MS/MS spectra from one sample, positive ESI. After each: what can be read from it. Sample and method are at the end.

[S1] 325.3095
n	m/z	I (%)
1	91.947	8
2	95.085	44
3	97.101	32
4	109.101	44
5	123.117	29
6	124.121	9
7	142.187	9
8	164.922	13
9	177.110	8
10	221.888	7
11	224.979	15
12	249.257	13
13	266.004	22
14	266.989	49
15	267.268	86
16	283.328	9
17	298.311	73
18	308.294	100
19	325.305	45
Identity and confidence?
Composition C21H41O2+; not identified further. This scan alone may not settle the call. Retention 1534 s.

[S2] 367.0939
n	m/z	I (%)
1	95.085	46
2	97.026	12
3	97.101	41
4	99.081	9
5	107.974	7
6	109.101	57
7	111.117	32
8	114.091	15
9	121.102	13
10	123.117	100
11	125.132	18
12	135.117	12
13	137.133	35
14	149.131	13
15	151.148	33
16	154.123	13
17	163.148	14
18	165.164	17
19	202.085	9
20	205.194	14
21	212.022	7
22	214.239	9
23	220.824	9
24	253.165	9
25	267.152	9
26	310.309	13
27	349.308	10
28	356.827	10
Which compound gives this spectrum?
Fragments with one fitting formula: 163.148 C12H19+, 154.123 C9H16NO+, 151.148 C11H19+, 137.133 C10H17+, 135.117 C10H15+, 125.132 C9H17+, 123.117 C9H15+, 114.091 C6H12NO+, 111.117 C8H15+, 109.101 C8H13+, 97.101 C7H13+, 95.085 C7H11+. No confident formula. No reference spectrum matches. Retention 1517 s.

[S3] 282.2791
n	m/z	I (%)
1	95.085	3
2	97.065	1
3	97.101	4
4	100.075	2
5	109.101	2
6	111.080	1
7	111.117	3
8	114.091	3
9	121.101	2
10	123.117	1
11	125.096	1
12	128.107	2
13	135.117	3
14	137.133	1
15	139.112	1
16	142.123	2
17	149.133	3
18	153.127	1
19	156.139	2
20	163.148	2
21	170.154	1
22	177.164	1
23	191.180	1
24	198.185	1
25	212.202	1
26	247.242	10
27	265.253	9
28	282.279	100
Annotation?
Tentatively the lipid FA 18:1 amide (C18H35NO, [M+H]+). Retention 1551 s.
Peak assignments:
95.085 C7H11+
97.065 C6H9O+
97.101 C7H13+
100.075 C5H10NO+
109.101 C8H13+
111.080 C7H11O+
111.117 C8H15+
114.091 C6H12NO+
121.101 C9H13+
123.117 C9H15+
125.096 C8H13O+
128.107 C7H14NO+
135.117 C10H15+
137.133 C10H17+
139.112 C9H15O+
142.123 C8H16NO+
149.133 C11H17+
153.127 C10H17O+
156.139 C9H18NO+
170.154 C10H20NO+
198.185 C12H24NO+
247.242 C18H31+
265.253 C18H33O+
282.279 C18H36NO+ (precursor)

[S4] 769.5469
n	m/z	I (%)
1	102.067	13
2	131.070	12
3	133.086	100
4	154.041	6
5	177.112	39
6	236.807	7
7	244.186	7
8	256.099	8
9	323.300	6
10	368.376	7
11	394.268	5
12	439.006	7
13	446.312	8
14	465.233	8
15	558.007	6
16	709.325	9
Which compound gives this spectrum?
Fragments with one fitting formula: 133.086 C6H13O3+, 131.070 C6H11O3+. Possible markers: 133.086 (polyethylene glycol unit). No confident formula. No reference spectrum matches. Retention 1555 s.

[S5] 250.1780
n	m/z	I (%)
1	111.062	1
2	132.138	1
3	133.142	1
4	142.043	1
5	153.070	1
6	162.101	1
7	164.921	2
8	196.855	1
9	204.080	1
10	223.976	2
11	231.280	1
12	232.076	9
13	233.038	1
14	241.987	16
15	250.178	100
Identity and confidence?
Composition C13H25NNaO2+; not identified further. This ion alone may not settle the call. Retention 1578 s.

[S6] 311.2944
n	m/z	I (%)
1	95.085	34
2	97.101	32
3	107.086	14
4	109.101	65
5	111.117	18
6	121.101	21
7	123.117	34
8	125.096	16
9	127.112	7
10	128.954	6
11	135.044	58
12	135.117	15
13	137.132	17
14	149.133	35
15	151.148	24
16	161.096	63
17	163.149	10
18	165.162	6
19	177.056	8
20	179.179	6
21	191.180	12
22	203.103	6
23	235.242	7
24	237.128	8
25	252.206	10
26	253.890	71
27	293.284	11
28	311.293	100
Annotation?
Likely formula C20H38O2 ([M+H]+, ion C20H39O2+). Retention 1527 s.
Peak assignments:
95.085 C7H11+
97.101 C7H13+
107.086 C8H11+
109.101 C8H13+
111.117 C8H15+
121.101 C9H13+
123.117 C9H15+
125.096 C8H13O+
127.112 C8H15O+
135.117 C10H15+
137.132 C10H17+
149.133 C11H17+
151.148 C11H19+
163.149 C12H19+
179.179 C13H23+
235.242 C17H31+
293.284 C20H37O+
311.293 C20H39O2+ (precursor)

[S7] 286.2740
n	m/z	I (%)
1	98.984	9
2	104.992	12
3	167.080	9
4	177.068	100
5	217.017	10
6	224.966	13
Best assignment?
Ion formula probably C17H36NO2+. Retention 1507 s.

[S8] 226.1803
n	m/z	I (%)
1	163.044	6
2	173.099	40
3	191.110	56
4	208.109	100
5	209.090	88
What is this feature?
Composition C13H24NO2+; not identified further. This scan alone may not settle the call. Some main peaks are unassigned, so the spectrum may be mixed. Retention 1567 s.

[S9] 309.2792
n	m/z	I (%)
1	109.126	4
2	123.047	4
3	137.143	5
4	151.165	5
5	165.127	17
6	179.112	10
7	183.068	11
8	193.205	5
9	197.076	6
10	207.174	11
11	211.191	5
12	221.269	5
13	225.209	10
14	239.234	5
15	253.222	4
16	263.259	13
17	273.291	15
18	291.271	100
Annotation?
Ion formula probably C20H37O2+. Retention 1544 s.

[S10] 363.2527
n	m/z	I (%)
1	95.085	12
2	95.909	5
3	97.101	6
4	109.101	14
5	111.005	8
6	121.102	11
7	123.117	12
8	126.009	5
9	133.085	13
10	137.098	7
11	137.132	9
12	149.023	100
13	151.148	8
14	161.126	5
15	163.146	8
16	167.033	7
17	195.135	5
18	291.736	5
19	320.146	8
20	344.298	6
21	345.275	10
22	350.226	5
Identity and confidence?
Likely formula C22H34O4 ([M+H]+, ion C22H35O4+). Retention 1548 s.
Peak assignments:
95.085 C7H11+
97.101 C7H13+
109.101 C8H13+
121.102 C9H13+
123.117 C9H15+
137.132 C10H17+
149.023 C8H5O3+
151.148 C11H19+

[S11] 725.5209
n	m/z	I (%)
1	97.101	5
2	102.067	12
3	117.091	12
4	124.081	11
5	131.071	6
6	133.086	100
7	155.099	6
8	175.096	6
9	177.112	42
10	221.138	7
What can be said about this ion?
Fragments with one fitting formula: 133.086 C6H13O3+, 131.071 C6H11O3+, 117.091 C6H13O2+. Possible markers: 133.086 (polyethylene glycol unit). No confident formula. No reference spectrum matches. Retention 1577 s.

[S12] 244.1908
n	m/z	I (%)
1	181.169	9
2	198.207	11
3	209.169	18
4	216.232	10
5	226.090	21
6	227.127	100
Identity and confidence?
Ion formula probably C13H26NO3+. This scan alone may not settle the call. Some main peaks are unassigned, so the spectrum may be mixed. Retention 1571 s.

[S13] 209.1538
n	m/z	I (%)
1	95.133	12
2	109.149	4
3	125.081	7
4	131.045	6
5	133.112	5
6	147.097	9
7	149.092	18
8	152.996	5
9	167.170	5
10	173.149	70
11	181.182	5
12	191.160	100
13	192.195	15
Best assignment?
Composition C13H21O2+; not identified further. This scan alone may not settle the call. Some main peaks are unassigned, so the spectrum may be mixed. Retention 1570 s.

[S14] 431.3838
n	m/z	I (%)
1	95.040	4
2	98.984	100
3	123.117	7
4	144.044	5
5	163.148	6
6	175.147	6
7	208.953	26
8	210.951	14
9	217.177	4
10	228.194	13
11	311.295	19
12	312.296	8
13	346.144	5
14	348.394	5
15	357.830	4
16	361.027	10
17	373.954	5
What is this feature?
Fragments with one fitting formula: 163.148 C12H19+, 123.117 C9H15+. No confident formula. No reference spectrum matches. Retention 1561 s.

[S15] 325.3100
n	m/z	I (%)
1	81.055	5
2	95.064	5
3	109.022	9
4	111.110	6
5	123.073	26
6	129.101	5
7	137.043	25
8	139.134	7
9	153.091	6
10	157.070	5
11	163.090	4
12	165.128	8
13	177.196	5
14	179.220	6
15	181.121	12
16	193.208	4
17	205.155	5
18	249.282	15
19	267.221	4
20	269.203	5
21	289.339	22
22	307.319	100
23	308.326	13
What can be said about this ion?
Composition C21H41O2+; not identified further. This scan alone may not settle the call. Some main peaks are unassigned, so the spectrum may be mixed. Retention 1591 s.

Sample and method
Sample origin: Homo sapiens
Instrument: LTQ Orbitrap Velos
Material: primary lung fibroblasts
Method: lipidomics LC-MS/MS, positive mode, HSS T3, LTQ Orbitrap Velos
Treatment: mock infection (no virus)
Time: 0 h
Study: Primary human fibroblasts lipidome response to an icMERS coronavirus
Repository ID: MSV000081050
